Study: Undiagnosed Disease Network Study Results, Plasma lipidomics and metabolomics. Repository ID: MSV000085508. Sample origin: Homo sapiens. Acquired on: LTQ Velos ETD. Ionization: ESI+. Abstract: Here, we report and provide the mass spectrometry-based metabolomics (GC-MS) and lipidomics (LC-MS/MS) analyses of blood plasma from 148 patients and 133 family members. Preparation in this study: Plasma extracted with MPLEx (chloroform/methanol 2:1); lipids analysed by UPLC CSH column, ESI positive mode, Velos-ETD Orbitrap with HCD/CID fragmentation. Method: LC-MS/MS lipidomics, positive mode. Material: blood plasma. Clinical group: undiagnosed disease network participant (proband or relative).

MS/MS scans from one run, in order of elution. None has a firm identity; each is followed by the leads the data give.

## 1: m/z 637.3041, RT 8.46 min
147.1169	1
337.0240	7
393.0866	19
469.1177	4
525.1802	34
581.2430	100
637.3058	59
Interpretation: Tentatively CC(C)(C)c1ccc(OP2(=O)OCC3(CO2)COP(=O)(Oc2ccc(C(C)(C)C)cc2C(C)(C)C)OC3)c(C(C)(C)C)c1 (C33H50O8P2, [M+H]+). A better scan would help confirm this.
Candidates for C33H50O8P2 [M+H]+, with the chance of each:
  0.58 CC(C)(C)c1ccc(OP2(=O)OCC3(CO2)COP(=O)(Oc2ccc(C(C)(C)C)cc2C(C)(C)C)OC3)c(C(C)(C)C)c1
  0.42 other

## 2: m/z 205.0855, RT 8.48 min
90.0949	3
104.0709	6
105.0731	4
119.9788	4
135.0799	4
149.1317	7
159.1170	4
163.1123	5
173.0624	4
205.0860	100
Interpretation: Tentative composition C12H13O3+. A better scan would help confirm this.

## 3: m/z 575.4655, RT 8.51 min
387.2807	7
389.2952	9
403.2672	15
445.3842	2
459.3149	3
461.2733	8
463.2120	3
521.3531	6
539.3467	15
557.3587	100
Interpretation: Composition C36H63O5+; not identified further. A better scan would help confirm this. Much of the strong signal is not assigned to this ion.

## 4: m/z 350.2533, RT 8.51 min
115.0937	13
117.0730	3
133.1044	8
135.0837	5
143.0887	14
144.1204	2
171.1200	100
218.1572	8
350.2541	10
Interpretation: Candidate ion formulas, none certain: C18H40NOS2+, score 0.16.

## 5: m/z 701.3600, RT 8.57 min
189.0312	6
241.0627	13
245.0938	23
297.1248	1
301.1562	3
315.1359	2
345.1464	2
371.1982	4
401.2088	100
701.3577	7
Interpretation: Main product ions: 401.2088 C20H34O6P+, 245.0938 C11H18O4P+, 241.0627 C11H14O4P+. Tentative composition C35H59O10P2+.

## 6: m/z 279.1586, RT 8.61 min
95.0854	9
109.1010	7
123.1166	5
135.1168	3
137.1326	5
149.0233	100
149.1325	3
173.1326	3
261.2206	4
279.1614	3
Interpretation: Fragment formulas: 149.0233 C8H5O3+, 137.1326 C10H17+, 123.1166 C9H15+, 109.1010 C8H13+, 95.0854 C7H11+. Tentatively Dibutyl phthalate, CCCCOC(=O)c1ccccc1C(=O)OCCCC or a related isomer (C16H22O4, [M+H]+). Class: Benzene and substituted derivatives.
Candidates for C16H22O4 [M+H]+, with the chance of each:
  0.50 Dibutyl phthalate, CCCCOC(=O)c1ccccc1C(=O)OCCCC
  0.07 Diisobutyl phthalate, CC(C)COC(=O)c1ccccc1C(=O)OCC(C)C
  0.05 MEHP, CCCCC(CC)COC(=O)c1ccccc1C(=O)O
  0.38 other

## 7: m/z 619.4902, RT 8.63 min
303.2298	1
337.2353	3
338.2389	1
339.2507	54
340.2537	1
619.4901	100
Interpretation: Peaks explained: 339.2507 C18H36NaO4+, 337.2353 C18H34NaO4+. Tentative composition C36H68NaO6+.

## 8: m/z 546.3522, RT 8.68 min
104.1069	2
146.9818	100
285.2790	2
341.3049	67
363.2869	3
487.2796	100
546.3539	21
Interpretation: Peaks explained: 487.2796 C23H45NaO7P+, 341.3049 C21H41O3+, 146.9818 C2H5NaO4P+. Likely the lipid LPC 18:0 (C26H54NO7P, [M+Na]+).

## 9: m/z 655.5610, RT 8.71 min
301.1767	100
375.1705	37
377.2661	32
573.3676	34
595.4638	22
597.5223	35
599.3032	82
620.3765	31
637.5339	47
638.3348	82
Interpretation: Tentative composition C38H75N2O6+. A better scan would help confirm this.

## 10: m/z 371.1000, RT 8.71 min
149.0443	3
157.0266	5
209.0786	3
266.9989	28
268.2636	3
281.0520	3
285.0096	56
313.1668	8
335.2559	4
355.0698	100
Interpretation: Reads as siloxane background ion. A better scan would help confirm this.

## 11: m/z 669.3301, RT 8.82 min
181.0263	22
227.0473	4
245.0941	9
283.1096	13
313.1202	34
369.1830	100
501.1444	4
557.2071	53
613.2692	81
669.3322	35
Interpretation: Candidate ion formulas, none certain: C34H55O9P2+, score 0.16. Mass differences fit C4H8 to 613.2692.

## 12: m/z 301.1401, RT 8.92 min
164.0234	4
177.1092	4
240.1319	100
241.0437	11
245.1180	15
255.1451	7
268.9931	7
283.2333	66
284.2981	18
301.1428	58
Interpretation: Tentative composition C16H22NaO4+.

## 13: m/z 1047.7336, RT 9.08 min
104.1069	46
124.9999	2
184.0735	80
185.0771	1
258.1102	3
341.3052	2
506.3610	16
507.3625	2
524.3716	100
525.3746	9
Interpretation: Assigned ions: 184.0735 C5H15NO4P+, 104.1069 C5H14NO+. Composition C52H109N2O14P2+; not identified further. Class: Glycerophospholipids.

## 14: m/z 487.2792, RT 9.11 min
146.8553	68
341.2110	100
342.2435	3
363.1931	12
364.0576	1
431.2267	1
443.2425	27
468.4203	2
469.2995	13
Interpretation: Tentative composition C23H45NaO7P+. A better scan would help confirm this.

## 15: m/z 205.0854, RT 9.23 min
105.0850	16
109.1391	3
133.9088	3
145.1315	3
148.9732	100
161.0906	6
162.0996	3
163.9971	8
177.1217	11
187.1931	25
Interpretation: Tentative composition C12H13O3+. A better scan would help confirm this. Much of the strong signal is not assigned to this ion.

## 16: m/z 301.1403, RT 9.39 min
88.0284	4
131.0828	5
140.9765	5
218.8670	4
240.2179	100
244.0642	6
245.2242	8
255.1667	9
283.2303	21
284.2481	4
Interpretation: Tentative composition C16H22NaO4+. A better scan would help confirm this. Much of the strong signal is not assigned to this ion.

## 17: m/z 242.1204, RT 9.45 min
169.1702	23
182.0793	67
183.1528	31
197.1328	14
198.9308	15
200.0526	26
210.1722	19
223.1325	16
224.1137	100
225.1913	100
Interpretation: Tentative composition C12H20NO2S+. A better scan would help confirm this. Much of the strong signal is not assigned to this ion.

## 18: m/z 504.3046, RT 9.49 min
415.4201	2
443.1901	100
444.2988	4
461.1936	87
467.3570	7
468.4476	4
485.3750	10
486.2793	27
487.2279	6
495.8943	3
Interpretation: Composition C23H48NNaO7P+; not identified further. A better scan would help confirm this. Much of the strong signal is not assigned to this ion.

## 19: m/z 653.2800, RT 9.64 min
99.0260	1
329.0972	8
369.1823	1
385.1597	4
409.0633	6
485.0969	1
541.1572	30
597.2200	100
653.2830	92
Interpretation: Candidate ion formulas, none certain: C36H40F3N2O6+, score 0.30. Mass differences fit C4H8 to 597.2200.

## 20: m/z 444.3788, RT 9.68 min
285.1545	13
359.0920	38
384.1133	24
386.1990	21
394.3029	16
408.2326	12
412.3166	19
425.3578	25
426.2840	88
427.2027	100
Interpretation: Tentative composition C24H50N3O4+. A better scan would help confirm this. Much of the strong signal is not assigned to this ion.

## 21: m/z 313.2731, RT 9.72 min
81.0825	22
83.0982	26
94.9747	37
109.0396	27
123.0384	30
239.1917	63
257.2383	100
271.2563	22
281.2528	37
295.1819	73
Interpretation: Composition C19H37O3+; not identified further. A better scan would help confirm this. Much of the strong signal is not assigned to this ion.

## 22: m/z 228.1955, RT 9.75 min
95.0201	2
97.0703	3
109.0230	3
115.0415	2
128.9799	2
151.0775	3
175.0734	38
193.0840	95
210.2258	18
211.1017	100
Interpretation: Tentative composition C13H26NO2+. A better scan would help confirm this. Much of the strong signal is not assigned to this ion.

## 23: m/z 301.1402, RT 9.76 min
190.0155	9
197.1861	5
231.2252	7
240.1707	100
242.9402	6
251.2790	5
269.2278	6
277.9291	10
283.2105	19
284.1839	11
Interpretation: Tentative composition C16H22NaO4+. A better scan would help confirm this.

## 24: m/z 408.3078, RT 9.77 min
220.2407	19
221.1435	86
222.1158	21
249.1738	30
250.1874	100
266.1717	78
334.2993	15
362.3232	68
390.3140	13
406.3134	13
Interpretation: Composition C22H43NNaO4+; not identified further. This ion alone may not settle the call. Much of the strong signal is not assigned to this ion.

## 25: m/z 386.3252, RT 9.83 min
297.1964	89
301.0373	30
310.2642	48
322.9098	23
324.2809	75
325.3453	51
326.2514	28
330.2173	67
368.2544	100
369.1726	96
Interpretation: Tentative composition C22H44NO4+.

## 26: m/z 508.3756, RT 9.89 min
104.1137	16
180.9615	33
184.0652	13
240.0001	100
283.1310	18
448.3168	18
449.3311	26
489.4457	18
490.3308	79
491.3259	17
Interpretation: Fragments: 448.3168 C23H47NO5P+, 283.1310 C11H24O6P+. Tentative composition C26H55NO6P+.

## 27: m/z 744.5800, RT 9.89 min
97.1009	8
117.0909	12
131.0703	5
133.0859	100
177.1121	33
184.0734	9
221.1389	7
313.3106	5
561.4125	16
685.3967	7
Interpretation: Assigned ions: 177.1121 C8H17O4+, 133.0859 C6H13O3+, 117.0909 C6H13O2+. Tentatively CCCCCCCCCCCCCCCCOCCOCCOCCOCCOCCOCCOCCOCCOCCOCCOCCO or a related isomer (C38H78O12, [M+NH4]+). Class: Organooxygen compounds.
Candidates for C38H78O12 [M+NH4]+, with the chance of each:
  0.61 CCCCCCCCCCCCCCCCOCCOCCOCCOCCOCCOCCOCCOCCOCCOCCOCCO
  0.39 other

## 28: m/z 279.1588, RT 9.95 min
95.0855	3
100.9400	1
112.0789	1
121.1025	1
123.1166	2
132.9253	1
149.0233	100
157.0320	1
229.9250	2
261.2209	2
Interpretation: Tentatively Dibutyl phthalate, CCCCOC(=O)c1ccccc1C(=O)OCCCC or a related isomer (C16H22O4, [M+H]+). Class: Benzene and substituted derivatives.
Candidates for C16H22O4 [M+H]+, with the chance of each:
  0.52 Dibutyl phthalate, CCCCOC(=O)c1ccccc1C(=O)OCCCC
  0.07 Diisobutyl phthalate, CC(C)COC(=O)c1ccccc1C(=O)OCC(C)C
  0.05 MEHP, CCCCC(CC)COC(=O)c1ccccc1C(=O)O
  0.36 other

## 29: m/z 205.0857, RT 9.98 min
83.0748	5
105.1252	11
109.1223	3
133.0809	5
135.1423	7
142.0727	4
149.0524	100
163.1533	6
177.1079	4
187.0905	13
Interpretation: Tentative composition C12H13O3+. A better scan would help confirm this. Much of the strong signal is not assigned to this ion.

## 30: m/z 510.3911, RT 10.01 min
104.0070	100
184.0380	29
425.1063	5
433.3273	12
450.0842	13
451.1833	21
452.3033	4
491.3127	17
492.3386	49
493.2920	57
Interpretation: Tentative composition C26H57NO6P+. A better scan would help confirm this. Much of the strong signal is not assigned to this ion.
